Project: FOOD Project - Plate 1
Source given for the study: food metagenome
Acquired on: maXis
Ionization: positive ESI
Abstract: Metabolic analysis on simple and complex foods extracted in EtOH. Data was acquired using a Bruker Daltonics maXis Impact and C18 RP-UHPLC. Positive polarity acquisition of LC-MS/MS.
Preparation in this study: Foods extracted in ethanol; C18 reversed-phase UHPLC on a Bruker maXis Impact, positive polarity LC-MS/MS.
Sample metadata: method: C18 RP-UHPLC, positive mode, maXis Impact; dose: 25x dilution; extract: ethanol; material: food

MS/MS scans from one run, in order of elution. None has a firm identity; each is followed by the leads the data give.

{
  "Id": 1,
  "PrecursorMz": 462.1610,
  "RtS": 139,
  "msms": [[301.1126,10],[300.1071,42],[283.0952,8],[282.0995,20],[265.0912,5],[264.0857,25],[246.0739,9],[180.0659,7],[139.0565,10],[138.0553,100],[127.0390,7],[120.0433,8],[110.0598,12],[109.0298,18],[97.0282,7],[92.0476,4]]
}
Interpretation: C19H28NO12+; most likely C19H27NO12 as [M+H]+. No structure assigned.

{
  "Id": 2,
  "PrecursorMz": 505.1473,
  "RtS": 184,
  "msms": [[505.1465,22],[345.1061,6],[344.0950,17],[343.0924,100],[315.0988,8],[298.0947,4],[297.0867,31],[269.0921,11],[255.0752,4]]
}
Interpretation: C23H25N2O11+; most likely C23H24N2O11 as [M+H]+. No structure assigned. Confidence 0.83.
Assigned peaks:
- m/z 505.1465 C23H25N2O11+ (precursor)
- m/z 343.0924 C17H15N2O6+
- m/z 315.0988 C16H15N2O5+
- m/z 297.0867 C16H13N2O4+
- m/z 269.0921 C15H13N2O3+
Candidates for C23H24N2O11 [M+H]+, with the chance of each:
- O=C(O)c1cc(C=CN2CCc3cc(OC4OC(CO)C(O)C(O)C4O)c(O)cc32)cc(C(=O)O)n1 11%
- O=C(O)c1cc(C=CN2c3cc(O)c(OC4OC(CO)C(O)C(O)C4O)cc3CC2C(=O)O)ccn1 10%
- other 79%

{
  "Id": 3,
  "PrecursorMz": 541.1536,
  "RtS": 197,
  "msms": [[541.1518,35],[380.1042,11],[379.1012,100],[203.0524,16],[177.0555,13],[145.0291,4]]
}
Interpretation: Tentatively COc1cc(C=CC(=O)OCC2OC(CO)(OC3OC(CO)C(O)C(O)C3O)C(O)C2O)ccc1O or a related isomer (C22H30O14, [M+Na]+). Confidence 0.52.
Assigned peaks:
- m/z 541.1518 C22H30NaO14+ (precursor)
- m/z 379.1012 C16H20NaO9+
- m/z 203.0524 C6H12NaO6+
- m/z 177.0555 C10H9O3+
- m/z 145.0291 C9H5O2+
Candidates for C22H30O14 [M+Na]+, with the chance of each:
- Arillatose B, COc1cc(C=CC(=O)OCC2OC(OC3(CO)OC(CO)C(O)C3O)C(O)C(O)C2O)ccc1O 17%
- COc1cc(C=CC(=O)OCC2OC(CO)(OC3OC(CO)C(O)C(O)C3O)C(O)C2O)ccc1O 6%
- Sibiricose A5, COc1cc(C=CC(=O)OC2C(O)C(CO)OC2(CO)OC2OC(CO)C(O)C(O)C2O)ccc1O 5%
- other 72%

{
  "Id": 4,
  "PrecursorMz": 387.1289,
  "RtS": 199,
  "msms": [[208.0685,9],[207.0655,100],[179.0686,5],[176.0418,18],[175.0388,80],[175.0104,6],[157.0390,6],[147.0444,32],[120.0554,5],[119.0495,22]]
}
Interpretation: Likely Sinapoylhexoside, COc1cc(C=CC(=O)OC2OC(CO)C(O)C(O)C2O)cc(OC)c1O or a close isomer (C17H22O10, [M+H]+). Likely class: Cinnamic acids and derivatives. Confidence 0.78.
Assigned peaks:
- m/z 207.0655 C11H11O4+
- m/z 175.0388 C10H7O3+
- m/z 147.0444 C9H7O2+
- m/z 119.0495 C8H7O+
Candidates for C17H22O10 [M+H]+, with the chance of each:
- COc1cc(C=CC(=O)OCC2OC(O)C(O)C(O)C2O)cc(OC)c1O 11%
- Sinapoylhexoside, COc1cc(C=CC(=O)OC2OC(CO)C(O)C(O)C2O)cc(OC)c1O 10%
- other 79%

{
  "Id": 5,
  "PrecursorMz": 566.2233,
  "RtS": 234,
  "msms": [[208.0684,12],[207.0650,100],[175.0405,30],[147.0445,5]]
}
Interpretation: C27H36NO12+; most likely C27H32O12 as [M+NH4]+. No structure assigned. Confidence 0.74.
Assigned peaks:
- m/z 207.0650 C11H11O4+
- m/z 147.0445 C9H7O2+
Candidates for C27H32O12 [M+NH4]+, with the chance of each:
- C=CCc1cc(OC)c(O)c(OC2OC(COC(=O)C=Cc3cc(OC)c(O)c(OC)c3)C(O)C(O)C2O)c1 36%
- other 64%

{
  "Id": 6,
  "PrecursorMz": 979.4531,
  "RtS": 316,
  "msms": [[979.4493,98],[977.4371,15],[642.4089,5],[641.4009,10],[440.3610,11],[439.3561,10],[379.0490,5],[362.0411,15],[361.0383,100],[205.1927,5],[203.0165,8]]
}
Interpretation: Likely Betavulgaroside III, CC1(C)CCC2(C(=O)OC3OC(CO)C(O)C(O)C3O)CCC3(C)C(=CCC4C5(C)CCC(OC6OC(C(=O)O)C(O)C(OC(OCC(=O)O)C(O)C(=O)O)C6O)C(C)(C)C5CCC43C)C2C1 or a close isomer (C47H72O20, [M+Na]+). Confidence 0.76.
Assigned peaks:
- m/z 979.4493 C47H72NaO20+ (precursor)
- m/z 439.3561 C28H48NaO2+
- m/z 379.0490 C11H16NaO13+
- m/z 361.0383 C11H14NaO12+
- m/z 203.0165 C5H8NaO7+
Candidates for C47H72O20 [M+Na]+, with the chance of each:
- Betavulgaroside III, CC1(C)CCC2(C(=O)OC3OC(CO)C(O)C(O)C3O)CCC3(C)C(=CCC4C5(C)CCC(OC6OC(C(=O)O)C(O)C(OC(OCC(=O)O)C(O)C(=O)O)C6O)C(C)(C)C5CCC43C)C2C1 76%
- other 24%
